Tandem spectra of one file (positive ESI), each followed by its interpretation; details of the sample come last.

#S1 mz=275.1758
119.0500, 11.2 C8H7O+ from *C=Cc1ccc(O)cc1
147.0440, 100.0 C9H7O2+ coumaroyl acylium
148.0473, 9.3
204.1018, 40.0 C12H14NO2+ from *CCCNC(=O)C=Cc1ccc(O)cc1
205.1049, 4.8
275.1765, 4.4 C16H23N2O2+ (precursor)
Result: [M+H]+ of C16H22N2O2, probably O=C(C=Cc1ccc(O)cc1)NCCCN1CCCC1. (p = 0.74). RT 2.3 min.
Candidates for C16H22N2O2 [M+H]+, with the chance of each: 74% O=C(C=Cc1ccc(O)cc1)NCCCN1CCCC1; 26% none of these

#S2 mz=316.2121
81.0704, 15.7 C6H9+
84.0818, 9.7 C5H10N+
95.0865, 6.3 C7H11+
102.0916, 100.0 C5H12NO+
103.0949, 4.9
115.0390, 16.5 C5H7O3+
123.1173, 31.1 C9H15+
128.1081, 9.0
149.0599, 6.4 C9H9O2+
159.1121, 10.4
173.1275, 14.5
184.1679, 5.7
225.1024, 5.5
316.2086, 19.1 C16H30NO5+ (precursor)
Result: C16H30NO5+; most likely C16H29NO5 as [M+H]+. No structure assigned. A better scan would help confirm this. (p = 0.74). RT 2.4 min.
Candidates for C16H29NO5 [M+H]+, with the chance of each: 17% COC(=O)CCC(=O)OCCN1C(C)(C)CC(O)CC1(C)C; 83% none of these

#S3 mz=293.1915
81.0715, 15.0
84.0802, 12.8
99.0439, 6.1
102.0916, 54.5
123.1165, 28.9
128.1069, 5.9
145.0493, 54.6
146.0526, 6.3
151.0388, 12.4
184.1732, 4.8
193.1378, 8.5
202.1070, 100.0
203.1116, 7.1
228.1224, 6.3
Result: Low-mass fragments fit 123.1165 C9H15+, 102.0916 C5H12NO+. RT 2.4 min.

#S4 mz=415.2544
81.0703, 9.2 C6H9+
89.0601, 47.0 C4H9O2+
99.0448, 7.3 C5H7O2+
110.0736, 9.1
123.1178, 14.3 C9H15+
133.0863, 27.6 C6H13O3+
136.0741, 12.7
147.0470, 14.8
159.0653, 37.8 C7H11O4+
171.1488, 9.1
173.1307, 7.2
215.1383, 21.7
216.1235, 100.0
224.0974, 9.1
Result: The ion is C18H39O10+. A better scan would help confirm this. (p = 0.98). RT 2.5 min.

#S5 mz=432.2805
89.0608, 59.7
107.0490, 92.9 C7H7O+
110.0712, 13.3
123.0426, 34.7
133.0850, 41.4 C6H13O3+
140.0450, 12.6
155.0677, 37.6
159.0973, 12.5
177.1096, 12.6
183.0662, 100.0 C9H11O4+
193.0861, 92.9 C11H13O3+
194.0870, 12.6
252.1610, 12.6
417.1791, 11.3
Result: Tentatively Nonaethylene glycol, OCCOCCOCCOCCOCCOCCOCCOCCOCCO (C18H38O10, [M+NH4]+). Class: Organooxygen compounds. A better scan would help confirm this. (p = 0.69). RT 2.5 min.
Candidates for C18H38O10 [M+NH4]+, with the chance of each: 69% Nonaethylene glycol, OCCOCCOCCOCCOCCOCCOCCOCCOCCO; 31% none of these

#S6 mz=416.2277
81.0702, 14.9 C6H9+
84.0812, 9.1 C5H10N+
86.0970, 12.4 C5H12N+
99.0441, 7.6 C5H7O2+
115.0362, 8.4
123.1165, 23.3 C9H15+
145.0496, 29.0 C6H9O4+
159.0657, 26.2 C7H11O4+
187.0896, 7.8
202.1079, 100.0 C9H16NO4+
216.1214, 40.4
217.1222, 12.8
414.1869, 7.4
416.2258, 17.8 C20H34NO8+ (precursor)
Result: C20H34NO8+; most likely C20H33NO8 as [M+H]+. No structure assigned. (p = 0.89). RT 2.5 min.
Candidates for C20H33NO8 [M+H]+, with the chance of each: 21% COC(=O)CCC(=O)OC1CC(C)(C)N(CCOC(=O)CCC(=O)O)C(C)(C)C1 (in silico); 79% none of these

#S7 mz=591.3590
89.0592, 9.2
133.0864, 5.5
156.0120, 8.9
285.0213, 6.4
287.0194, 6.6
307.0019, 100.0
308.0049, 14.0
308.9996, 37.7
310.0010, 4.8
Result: The ion is C26H55O14+. A better scan would help confirm this. RT 2.6 min.

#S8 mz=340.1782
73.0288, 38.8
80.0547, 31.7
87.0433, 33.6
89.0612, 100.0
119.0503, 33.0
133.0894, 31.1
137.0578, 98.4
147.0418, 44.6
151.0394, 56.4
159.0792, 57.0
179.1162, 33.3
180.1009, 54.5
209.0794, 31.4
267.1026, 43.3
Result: Low-mass fragments fit 73.0288 C3H5O2+. RT 2.7 min.

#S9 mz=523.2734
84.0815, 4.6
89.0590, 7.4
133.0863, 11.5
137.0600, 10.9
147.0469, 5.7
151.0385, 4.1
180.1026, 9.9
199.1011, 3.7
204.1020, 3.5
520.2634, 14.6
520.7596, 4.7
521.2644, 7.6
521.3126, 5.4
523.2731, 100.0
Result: Low-mass fragments fit 137.0600 C8H9O2+, 133.0863 C6H13O3+. RT 2.7 min.

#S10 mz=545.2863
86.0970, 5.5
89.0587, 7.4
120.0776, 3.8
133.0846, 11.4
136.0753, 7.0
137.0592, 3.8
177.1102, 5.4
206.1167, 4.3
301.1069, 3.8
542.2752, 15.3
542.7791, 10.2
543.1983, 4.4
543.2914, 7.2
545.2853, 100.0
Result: Low-mass fragments fit 136.0753 C8H10NO+, 86.0970 C5H12N+. RT 2.7 min.

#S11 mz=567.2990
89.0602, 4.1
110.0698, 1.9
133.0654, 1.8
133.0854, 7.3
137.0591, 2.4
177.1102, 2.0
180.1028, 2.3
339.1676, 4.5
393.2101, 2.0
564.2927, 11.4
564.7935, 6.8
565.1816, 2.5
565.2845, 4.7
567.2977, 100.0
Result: Low-mass fragments fit 89.0602 C4H9O2+. RT 2.7 min.

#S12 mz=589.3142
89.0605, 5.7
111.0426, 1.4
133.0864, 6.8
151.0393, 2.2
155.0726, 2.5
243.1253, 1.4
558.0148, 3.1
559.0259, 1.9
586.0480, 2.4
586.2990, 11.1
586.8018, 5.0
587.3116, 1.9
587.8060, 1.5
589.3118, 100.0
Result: Low-mass fragments fit 133.0864 C6H13O3+. RT 2.7 min.

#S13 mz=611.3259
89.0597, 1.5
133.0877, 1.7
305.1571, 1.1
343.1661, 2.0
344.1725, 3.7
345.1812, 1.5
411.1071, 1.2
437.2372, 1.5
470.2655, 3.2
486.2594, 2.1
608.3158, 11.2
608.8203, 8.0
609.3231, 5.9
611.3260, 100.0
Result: Low-mass fragments fit 89.0597 C4H9O2+. RT 2.7 min.

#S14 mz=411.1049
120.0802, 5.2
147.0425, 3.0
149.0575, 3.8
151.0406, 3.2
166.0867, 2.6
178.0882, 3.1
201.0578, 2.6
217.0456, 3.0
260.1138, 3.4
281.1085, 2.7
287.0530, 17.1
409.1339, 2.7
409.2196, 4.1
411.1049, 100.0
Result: Low-mass fragments fit 166.0867 C9H12NO2+. RT 2.8 min.

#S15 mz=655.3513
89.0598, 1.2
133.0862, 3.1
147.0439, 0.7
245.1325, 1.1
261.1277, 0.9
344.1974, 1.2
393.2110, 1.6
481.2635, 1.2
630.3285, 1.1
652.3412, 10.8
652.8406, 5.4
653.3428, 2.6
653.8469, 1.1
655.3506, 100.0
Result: Low-mass fragments fit 133.0862 C6H13O3+, 89.0598 C4H9O2+. RT 2.8 min.
